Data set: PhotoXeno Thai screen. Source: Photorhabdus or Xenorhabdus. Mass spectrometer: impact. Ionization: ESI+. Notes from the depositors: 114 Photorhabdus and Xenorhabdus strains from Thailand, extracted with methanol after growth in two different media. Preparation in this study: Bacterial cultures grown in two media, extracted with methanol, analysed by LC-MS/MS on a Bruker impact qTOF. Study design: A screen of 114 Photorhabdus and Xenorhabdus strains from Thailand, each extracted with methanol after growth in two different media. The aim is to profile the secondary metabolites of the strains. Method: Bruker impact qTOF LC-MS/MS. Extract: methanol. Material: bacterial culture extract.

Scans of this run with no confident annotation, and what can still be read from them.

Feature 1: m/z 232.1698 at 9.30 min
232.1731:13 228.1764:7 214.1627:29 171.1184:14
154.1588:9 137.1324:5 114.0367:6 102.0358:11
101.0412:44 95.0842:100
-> Candidate ion formulas, none certain: C12H26NOS+ (72% of fragment height). Top candidate: [M+H]+ of C12H25NOS. Under C12H26NOS+: fragments: 214.1627 C12H24NS+, 171.1184 C10H19S+, 154.1588 C10H20N+, 137.1324 C10H17+, 114.0367 C5H8NS+, 102.0358 C4H8NS+, 101.0412 C5H9S+, 95.0842 C7H11+.

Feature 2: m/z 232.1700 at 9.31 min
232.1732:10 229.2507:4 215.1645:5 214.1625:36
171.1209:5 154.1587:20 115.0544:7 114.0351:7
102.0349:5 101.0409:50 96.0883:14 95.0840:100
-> Candidate ion formulas, none certain: C12H26NOS+ (69% of fragment height). Top candidate: [M+H]+ of C12H25NOS. Under C12H26NOS+: main product ions: 214.1625 C12H24NS+, 171.1209 C10H19S+, 154.1587 C10H20N+, 114.0351 C5H8NS+, 101.0409 C5H9S+, 95.0840 C7H11+.

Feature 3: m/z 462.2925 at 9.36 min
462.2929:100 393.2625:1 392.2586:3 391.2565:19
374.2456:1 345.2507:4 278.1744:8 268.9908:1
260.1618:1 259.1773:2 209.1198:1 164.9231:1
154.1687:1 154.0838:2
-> Tentative composition C23H41N3NaO5+. Another ion of the same compound would help confirm this. Confidence 0.57.
Assigned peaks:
m/z 462.2929 C23H41N3NaO5+ (precursor)
m/z 374.2456 C21H32N3O3+ (C2H9NaO2 lost)
m/z 278.1744 C16H24NO3+

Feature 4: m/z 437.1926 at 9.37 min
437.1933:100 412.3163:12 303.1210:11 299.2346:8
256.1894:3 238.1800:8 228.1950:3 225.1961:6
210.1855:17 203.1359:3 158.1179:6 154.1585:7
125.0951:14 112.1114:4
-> Small ions: 154.1585 C10H20N+, 112.1114 C7H14N+.

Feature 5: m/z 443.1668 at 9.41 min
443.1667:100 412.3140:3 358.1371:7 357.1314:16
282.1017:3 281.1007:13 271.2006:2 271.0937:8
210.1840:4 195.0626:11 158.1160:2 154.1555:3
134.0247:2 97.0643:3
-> Not annotated.

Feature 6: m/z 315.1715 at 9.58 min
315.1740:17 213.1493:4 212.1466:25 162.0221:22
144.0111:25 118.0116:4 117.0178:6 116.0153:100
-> Candidate ion formulas, none certain: C15H27N2O3S+ (83% of fragment height). Top candidate: [M+H]+ of C15H26N2O3S. Under C15H27N2O3S+: peaks explained: 212.1466 C12H22NS+, 162.0221 C5H8NO3S+, 144.0111 C5H6NO2S+, 116.0153 C4H6NOS+.

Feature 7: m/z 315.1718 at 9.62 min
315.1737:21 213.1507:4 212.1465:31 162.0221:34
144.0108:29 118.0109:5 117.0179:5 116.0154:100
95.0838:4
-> Candidate ion formulas, none certain: C15H27N2O3S+ (88% of fragment height). Top candidate: [M+H]+ of C15H26N2O3S. Under C15H27N2O3S+: main product ions: 212.1465 C12H22NS+, 162.0221 C5H8NO3S+, 144.0108 C5H6NO2S+, 116.0154 C4H6NOS+, 95.0838 C7H11+.

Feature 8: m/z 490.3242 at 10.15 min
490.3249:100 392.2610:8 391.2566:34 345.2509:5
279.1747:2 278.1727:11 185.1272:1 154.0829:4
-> C25H45N3NaO5+; most likely C25H45N3O5 as [M+Na]+. No structure assigned. Confidence 0.78.

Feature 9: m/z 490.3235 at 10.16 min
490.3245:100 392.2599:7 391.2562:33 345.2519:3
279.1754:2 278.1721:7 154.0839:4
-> C25H45N3NaO5+; most likely C25H45N3O5 as [M+Na]+. No structure assigned. Confidence 0.79.

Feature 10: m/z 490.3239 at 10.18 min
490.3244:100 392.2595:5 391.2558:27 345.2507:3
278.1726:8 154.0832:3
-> C25H45N3NaO5+; most likely C25H45N3O5 as [M+Na]+. No structure assigned. Confidence 0.79.

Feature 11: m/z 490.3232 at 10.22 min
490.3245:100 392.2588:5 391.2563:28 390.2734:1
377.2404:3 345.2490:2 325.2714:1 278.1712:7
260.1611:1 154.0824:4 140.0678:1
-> C25H45N3NaO5+; most likely C25H45N3O5 as [M+Na]+. No structure assigned. Confidence 0.77.
Assigned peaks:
m/z 490.3245 C25H45N3NaO5+ (precursor)
m/z 140.0678 C5H11NNaO2+

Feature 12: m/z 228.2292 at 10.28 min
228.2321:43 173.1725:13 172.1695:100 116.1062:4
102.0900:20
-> [M+H]+ of C14H29NO; a weak lead is N-butyldecanamide, CCCCCCCCCC(=O)NCCCC or something close to it. Likely class: Fatty Acyls. Confidence 0.50.
Assigned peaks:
m/z 228.2321 C14H30NO+ (precursor)
m/z 172.1695 C10H22NO+ (C4H8 lost)
m/z 116.1062 C6H14NO+
m/z 102.0900 C5H12NO+
Structure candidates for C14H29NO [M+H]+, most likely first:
N-butyldecanamide, CCCCCCCCCC(=O)NCCCC 23%
other 77%

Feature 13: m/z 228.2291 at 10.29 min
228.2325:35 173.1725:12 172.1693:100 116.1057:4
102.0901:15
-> [M+H]+ of C14H29NO; a weak lead is N-butyldecanamide, CCCCCCCCCC(=O)NCCCC or something close to it. Likely class: Fatty Acyls. Confidence 0.50.
Assigned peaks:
m/z 228.2325 C14H30NO+ (precursor)
m/z 172.1693 C10H22NO+ (C4H8 lost)
m/z 116.1057 C6H14NO+
m/z 102.0901 C5H12NO+
Structure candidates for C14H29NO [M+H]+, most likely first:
N-butyldecanamide, CCCCCCCCCC(=O)NCCCC 23%
other 77%

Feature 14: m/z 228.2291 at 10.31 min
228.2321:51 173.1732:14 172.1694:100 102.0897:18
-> [M+H]+ of C14H29NO; a weak lead is N-butyldecanamide, CCCCCCCCCC(=O)NCCCC or something close to it. Likely class: Fatty Acyls. Confidence 0.50.
Assigned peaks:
m/z 228.2321 C14H30NO+ (precursor)
m/z 172.1694 C10H22NO+ (C4H8 lost)
m/z 102.0897 C5H12NO+
Structure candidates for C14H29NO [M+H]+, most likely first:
N-butyldecanamide, CCCCCCCCCC(=O)NCCCC 23%
other 77%

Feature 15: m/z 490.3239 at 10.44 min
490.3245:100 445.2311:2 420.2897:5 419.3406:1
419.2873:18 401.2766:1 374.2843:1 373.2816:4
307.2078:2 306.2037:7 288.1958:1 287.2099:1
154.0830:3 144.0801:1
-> C25H45N3NaO5+; most likely C25H45N3O5 as [M+Na]+. No structure assigned. Confidence 0.74.
Assigned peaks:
m/z 490.3245 C25H45N3NaO5+ (precursor)
m/z 288.1958 C18H26NO2+
m/z 144.0801 C10H10N+

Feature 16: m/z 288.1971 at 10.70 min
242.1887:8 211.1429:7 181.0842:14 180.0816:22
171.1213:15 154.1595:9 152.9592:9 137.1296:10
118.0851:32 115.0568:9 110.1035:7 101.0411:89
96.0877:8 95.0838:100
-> Tentative composition C15H30NO2S+. Confidence 0.52.
Assigned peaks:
m/z 154.1595 C10H20N+
m/z 118.0851 C5H12NO2+
m/z 115.0568 C6H11S+
m/z 101.0411 C5H9S+
m/z 95.0838 C7H11+

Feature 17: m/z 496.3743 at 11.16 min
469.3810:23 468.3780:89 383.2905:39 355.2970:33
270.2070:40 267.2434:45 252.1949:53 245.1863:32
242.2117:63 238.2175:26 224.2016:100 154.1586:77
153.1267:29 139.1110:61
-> [M+H]+ of C27H49N3O5; probably Xefoampeptide B, CCCCCCCC1CC(=O)NC(CC(C)C)C(=O)NC(CC(C)C)C(=O)NC(C(C)C)C(=O)O1 or a near isomer. Likely class: Peptidomimetics. Confidence 0.89.
Assigned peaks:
m/z 468.3780 C26H50N3O4+ (CO lost)
m/z 267.2434 C16H31N2O+
m/z 252.1949 C15H26NO2+
m/z 242.2117 C14H28NO2+
m/z 238.2175 C15H28NO+
m/z 224.2016 C14H26NO+
m/z 154.1586 C10H20N+
m/z 153.1267 C10H17O+
m/z 139.1110 C9H15O+

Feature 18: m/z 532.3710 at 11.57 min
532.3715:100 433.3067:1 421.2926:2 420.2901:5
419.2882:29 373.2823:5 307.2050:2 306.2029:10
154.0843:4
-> Tentative composition C28H51N3NaO5+. Confidence 0.60.
Assigned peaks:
m/z 532.3715 C28H51N3NaO5+ (precursor)
m/z 433.3067 C25H41N2O4+ (C3H10NNaO lost)

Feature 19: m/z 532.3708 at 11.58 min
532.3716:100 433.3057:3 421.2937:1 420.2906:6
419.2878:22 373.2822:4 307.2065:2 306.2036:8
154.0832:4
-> Tentative composition C28H51N3NaO5+. Confidence 0.60.

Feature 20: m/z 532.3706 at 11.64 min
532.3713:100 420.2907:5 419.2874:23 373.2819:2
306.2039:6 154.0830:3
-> Tentative composition C28H51N3NaO5+. Confidence 0.60.

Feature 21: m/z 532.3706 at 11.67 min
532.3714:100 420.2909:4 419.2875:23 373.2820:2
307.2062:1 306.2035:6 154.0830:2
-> Tentative composition C28H51N3NaO5+. Confidence 0.60.

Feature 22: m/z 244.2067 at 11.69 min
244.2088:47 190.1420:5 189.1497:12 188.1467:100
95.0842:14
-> Candidate ion formulas, none certain: C14H30NS+ (62% of fragment height). Top candidate: [M+H]+ of C14H29NS. Under C14H30NS+: peaks explained: 188.1467 C10H22NS+, 95.0842 C7H11+.

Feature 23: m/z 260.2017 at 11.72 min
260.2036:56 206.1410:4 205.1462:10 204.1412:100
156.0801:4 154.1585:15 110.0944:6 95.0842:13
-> Neutral losses: C4H8 to 204.1412. Small ions: 154.1585 C10H20N+. Candidate ion formulas, none certain: C14H30NOS+ (61% of fragment height).

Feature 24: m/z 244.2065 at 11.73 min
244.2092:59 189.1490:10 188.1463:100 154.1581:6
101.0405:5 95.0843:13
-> Neutral losses: C4H8 to 188.1463. Candidate ion formulas, none certain: C14H30NS+ (75% of fragment height). Top candidate: [M+H]+ of C14H29NS. Under C14H30NS+: fragment formulas: 188.1463 C10H22NS+, 154.1581 C10H20N+, 101.0405 C5H9S+, 95.0843 C7H11+.

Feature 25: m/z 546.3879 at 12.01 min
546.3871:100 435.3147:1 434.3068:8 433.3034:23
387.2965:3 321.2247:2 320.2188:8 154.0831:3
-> Tentative composition C29H53N3NaO5+. Likely class: Carboxylic acids and derivatives. Confidence 0.70.

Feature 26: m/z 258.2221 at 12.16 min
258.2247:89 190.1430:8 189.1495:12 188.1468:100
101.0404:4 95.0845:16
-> Candidate ion formulas, none certain: C15H32NS+ (59% of fragment height).

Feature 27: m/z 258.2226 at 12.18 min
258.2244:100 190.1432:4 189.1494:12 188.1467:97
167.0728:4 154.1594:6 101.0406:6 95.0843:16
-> Candidate ion formulas, none certain: C15H32NS+ (62% of fragment height). Top candidate: [M+H]+ of C15H31NS. Under C15H32NS+: peaks explained: 188.1467 C10H22NS+, 154.1594 C10H20N+, 101.0406 C5H9S+, 95.0843 C7H11+.

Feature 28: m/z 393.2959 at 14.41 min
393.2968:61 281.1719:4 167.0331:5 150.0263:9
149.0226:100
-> C22H42NaO4+; most likely C22H42O4 as [M+Na]+. No structure assigned.

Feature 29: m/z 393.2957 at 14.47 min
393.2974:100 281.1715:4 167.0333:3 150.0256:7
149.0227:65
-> C22H42NaO4+; most likely C22H42O4 as [M+Na]+. No structure assigned.

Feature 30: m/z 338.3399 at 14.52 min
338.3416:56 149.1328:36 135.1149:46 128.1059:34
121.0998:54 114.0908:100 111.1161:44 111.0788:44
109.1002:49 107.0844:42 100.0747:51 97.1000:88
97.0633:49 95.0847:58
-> C22H44NO+; most likely C22H43NO as [M+H]+. No structure assigned. Likely class: Fatty Acyls. Confidence 0.96.
Assigned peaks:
m/z 338.3416 C22H44NO+ (precursor)
m/z 149.1328 C11H17+
m/z 135.1149 C10H15+
m/z 128.1059 C7H14NO+
m/z 121.0998 C9H13+
m/z 114.0908 C6H12NO+
m/z 111.1161 C8H15+
m/z 111.0788 C7H11O+
m/z 109.1002 C8H13+
m/z 107.0844 C8H11+
m/z 100.0747 C5H10NO+
m/z 97.1000 C7H13+
m/z 97.0633 C6H9O+
m/z 95.0847 C7H11+

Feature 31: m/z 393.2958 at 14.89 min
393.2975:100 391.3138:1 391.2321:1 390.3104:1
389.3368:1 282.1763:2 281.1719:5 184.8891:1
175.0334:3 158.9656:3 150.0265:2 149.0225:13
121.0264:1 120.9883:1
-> Tentative composition C22H42NaO4+.
